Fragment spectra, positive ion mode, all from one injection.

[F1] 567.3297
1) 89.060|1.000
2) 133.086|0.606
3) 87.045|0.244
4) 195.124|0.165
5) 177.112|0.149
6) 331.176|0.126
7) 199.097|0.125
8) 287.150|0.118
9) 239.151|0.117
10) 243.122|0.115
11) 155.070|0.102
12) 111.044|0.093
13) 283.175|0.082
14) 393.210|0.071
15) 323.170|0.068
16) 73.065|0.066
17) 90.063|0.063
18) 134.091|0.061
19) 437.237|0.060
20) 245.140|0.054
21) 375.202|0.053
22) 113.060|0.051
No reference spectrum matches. No confident formula. Small ions: 133.086 C6H13O3+, 89.060 C4H9O2+, 87.045 C4H7O2+. Commonly read as 133.086 (polyethylene glycol unit), 89.060 (polyethylene glycol unit), though other structures fit. Eluted at 9.3 min.

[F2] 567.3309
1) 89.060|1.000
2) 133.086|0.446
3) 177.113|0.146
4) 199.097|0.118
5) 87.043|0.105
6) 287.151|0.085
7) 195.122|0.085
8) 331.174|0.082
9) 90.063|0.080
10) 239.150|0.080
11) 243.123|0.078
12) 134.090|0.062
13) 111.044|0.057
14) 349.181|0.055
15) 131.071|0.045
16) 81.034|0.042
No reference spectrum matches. No confident formula. Small ions: 133.086 C6H13O3+, 111.044 C6H7O2+, 89.060 C4H9O2+, 87.043 C4H7O2+. Commonly read as 133.086 (polyethylene glycol unit), 89.060 (polyethylene glycol unit), though other structures fit. Eluted at 9.3 min.

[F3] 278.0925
1) 260.082|1.000 C16H10N3O+ (H2O lost)
2) 278.093|0.845 precursor
3) 233.072|0.201 C15H9N2O+ (CH3NO lost)
4) 261.086|0.186
[M+H]+ of C16H11N3O2, probably Indirubin-3'-monoxime, O=Nc1c(-c2c(O)[nH]c3ccccc23)[nH]c2ccccc12. Likely class: Indoles and derivatives. (p = 0.74). Eluted at 9.2 min.
Possible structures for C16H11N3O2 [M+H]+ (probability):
  74% Indirubin-3'-monoxime, O=Nc1c(-c2c(O)[nH]c3ccccc23)[nH]c2ccccc12
  8% 3-(5-amino-2-hydroxy-1H-indol-3-yl)indol-2-one, Nc1ccc2[nH]c(O)c(C3=c4ccccc4=NC3=O)c2c1
  18% something else

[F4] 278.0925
1) 260.082|1.000 C16H10N3O+ (H2O lost)
2) 278.093|0.836 precursor
3) 261.086|0.205
4) 233.072|0.150 C15H9N2O+ (CH3NO lost)
5) 213.924|0.043
[M+H]+ of C16H11N3O2, probably Indirubin-3'-monoxime, O=Nc1c(-c2c(O)[nH]c3ccccc23)[nH]c2ccccc12. Likely class: Indoles and derivatives. (p = 0.75). Eluted at 9.2 min.
Possible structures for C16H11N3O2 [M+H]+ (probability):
  75% Indirubin-3'-monoxime, O=Nc1c(-c2c(O)[nH]c3ccccc23)[nH]c2ccccc12
  8% 3-(5-amino-2-hydroxy-1H-indol-3-yl)indol-2-one, Nc1ccc2[nH]c(O)c(C3=c4ccccc4=NC3=O)c2c1
  17% something else

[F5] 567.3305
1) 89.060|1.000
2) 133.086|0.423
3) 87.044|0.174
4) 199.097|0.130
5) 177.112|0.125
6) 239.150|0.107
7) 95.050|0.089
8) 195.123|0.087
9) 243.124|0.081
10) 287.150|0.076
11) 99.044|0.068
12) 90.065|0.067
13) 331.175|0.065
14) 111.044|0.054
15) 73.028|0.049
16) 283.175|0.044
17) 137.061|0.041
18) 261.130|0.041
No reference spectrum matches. Formula candidates: C34H47O7+ (score 0.77, explains 90%). Under C34H47O7+: fragment formulas: 331.175 C16H27O7+, 287.150 C14H23O6+, 283.175 C12H27O7+, 243.124 C12H19O5+, 239.150 C10H23O6+, 199.097 C10H15O4+, 195.123 C8H19O5+, 111.044 C6H7O2+, 99.044 C5H7O2+, 95.050 C6H7O+, 87.044 C4H7O2+, 73.028 C3H5O2+. Eluted at 9.3 min.

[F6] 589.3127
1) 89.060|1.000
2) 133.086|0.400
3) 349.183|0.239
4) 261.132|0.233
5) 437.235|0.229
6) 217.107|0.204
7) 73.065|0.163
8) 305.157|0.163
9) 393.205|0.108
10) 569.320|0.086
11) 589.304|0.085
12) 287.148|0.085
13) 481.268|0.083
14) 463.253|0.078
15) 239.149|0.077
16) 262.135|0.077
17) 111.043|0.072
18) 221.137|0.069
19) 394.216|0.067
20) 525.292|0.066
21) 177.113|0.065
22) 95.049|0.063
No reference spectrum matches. No confident formula. Small ions: 133.086 C6H13O3+, 89.060 C4H9O2+, 73.065 C4H9O+. Commonly read as 133.086 (polyethylene glycol unit), 89.060 (polyethylene glycol unit), though other structures fit. Eluted at 9.3 min.

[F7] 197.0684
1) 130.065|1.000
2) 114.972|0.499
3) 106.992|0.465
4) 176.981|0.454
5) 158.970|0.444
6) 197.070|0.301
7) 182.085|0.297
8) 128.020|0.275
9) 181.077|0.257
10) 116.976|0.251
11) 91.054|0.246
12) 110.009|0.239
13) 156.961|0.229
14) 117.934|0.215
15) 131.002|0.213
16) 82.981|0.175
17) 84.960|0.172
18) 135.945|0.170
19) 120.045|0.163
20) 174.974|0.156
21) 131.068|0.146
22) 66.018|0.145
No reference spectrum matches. No confident formula. Small ions: 130.065 C9H8N+, 91.054 C7H7+. Commonly read as 130.065 (indole methylene), 91.054 (benzyl or tropylium), though other structures fit. Eluted at 9.0 min.

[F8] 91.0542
1) 65.038|1.000 C5H5+ (C2H2 lost)
2) 91.054|0.759 precursor
3) 82.014|0.186
4) 71.029|0.166
5) 72.937|0.081
6) 55.935|0.065
7) 80.994|0.055
8) 81.937|0.054
9) 56.965|0.051
10) 80.036|0.050
11) 73.938|0.041
12) 53.017|0.040
Tentative composition C7H7+. Possibly formed in the source. (p = 0.79). Eluted at 9.2 min.

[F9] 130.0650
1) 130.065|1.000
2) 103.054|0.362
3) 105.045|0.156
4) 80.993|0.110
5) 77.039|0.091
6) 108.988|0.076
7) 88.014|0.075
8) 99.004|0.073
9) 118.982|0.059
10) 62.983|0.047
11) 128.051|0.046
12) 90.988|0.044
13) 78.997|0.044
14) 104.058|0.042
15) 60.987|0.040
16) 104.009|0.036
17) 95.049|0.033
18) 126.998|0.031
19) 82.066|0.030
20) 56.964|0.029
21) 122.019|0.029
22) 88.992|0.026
Ion formula C9H8N+; adduct and structure open. Eluted at 9.0 min.

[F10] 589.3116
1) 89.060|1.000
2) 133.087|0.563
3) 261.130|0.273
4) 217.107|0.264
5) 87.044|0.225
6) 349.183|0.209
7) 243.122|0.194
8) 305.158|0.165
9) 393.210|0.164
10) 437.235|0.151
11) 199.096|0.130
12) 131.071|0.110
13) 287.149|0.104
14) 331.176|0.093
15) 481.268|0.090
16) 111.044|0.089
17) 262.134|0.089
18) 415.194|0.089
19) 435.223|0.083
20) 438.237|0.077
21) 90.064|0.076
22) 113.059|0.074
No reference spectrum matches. No confident formula. Small ions: 133.087 C6H13O3+, 131.071 C6H11O3+, 89.060 C4H9O2+, 87.044 C4H7O2+. Commonly read as 133.087 (polyethylene glycol unit), 89.060 (polyethylene glycol unit), though other structures fit. Eluted at 9.3 min.

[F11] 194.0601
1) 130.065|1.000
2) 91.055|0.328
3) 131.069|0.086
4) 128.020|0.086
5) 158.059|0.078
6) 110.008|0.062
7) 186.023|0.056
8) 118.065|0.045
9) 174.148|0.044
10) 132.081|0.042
Tentative composition C8H13NNaOS+. This ion alone may not settle the call. Eluted at 9.1 min.

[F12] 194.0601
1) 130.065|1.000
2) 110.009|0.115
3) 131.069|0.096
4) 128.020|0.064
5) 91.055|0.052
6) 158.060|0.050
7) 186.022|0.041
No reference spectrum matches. Formula candidates: C13H8NO+ (score 0.85, explains 39%). If right, neutral C13H7NO, [M+H]+. Small ions: 130.065 C9H8N+. Commonly read as 130.065 (indole methylene), though other structures fit. Eluted at 9.1 min.

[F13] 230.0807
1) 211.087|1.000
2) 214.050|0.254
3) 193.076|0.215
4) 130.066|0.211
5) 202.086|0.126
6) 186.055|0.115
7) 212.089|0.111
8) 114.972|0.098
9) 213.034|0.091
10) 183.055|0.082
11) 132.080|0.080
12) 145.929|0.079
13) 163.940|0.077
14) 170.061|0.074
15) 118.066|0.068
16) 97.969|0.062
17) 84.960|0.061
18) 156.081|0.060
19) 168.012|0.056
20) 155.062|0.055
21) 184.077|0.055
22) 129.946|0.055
Tentative composition C13H12NO3+. The call may need more than this one scan. Some main peaks are unassigned, so the spectrum may be mixed. Eluted at 9.2 min.

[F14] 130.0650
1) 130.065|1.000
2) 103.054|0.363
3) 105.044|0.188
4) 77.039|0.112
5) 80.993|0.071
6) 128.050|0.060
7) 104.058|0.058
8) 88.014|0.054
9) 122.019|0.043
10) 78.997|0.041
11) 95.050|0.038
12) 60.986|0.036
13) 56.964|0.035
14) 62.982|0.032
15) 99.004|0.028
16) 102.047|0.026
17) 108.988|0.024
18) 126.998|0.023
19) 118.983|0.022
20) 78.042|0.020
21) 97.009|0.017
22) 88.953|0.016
Ion formula C9H8N+; adduct and structure open. Eluted at 9.0 min.

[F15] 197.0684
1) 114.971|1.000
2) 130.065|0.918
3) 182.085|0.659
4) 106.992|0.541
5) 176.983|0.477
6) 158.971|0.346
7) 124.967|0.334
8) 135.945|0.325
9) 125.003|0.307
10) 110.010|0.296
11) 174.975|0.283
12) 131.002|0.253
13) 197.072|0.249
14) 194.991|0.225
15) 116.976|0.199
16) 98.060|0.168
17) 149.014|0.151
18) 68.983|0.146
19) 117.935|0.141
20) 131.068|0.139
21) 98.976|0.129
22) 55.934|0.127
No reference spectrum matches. No confident formula. Small ions: 130.065 C9H8N+. Commonly read as 130.065 (indole methylene), though other structures fit. Eluted at 9.0 min.

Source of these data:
Sample origin: Pseudomonas fluorescens
MS platform: maXis
Preparation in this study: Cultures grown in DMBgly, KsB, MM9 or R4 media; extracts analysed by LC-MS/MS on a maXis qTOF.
Medium: DMBgly
Strain: Pf0-1 LK194 Gac+
Project: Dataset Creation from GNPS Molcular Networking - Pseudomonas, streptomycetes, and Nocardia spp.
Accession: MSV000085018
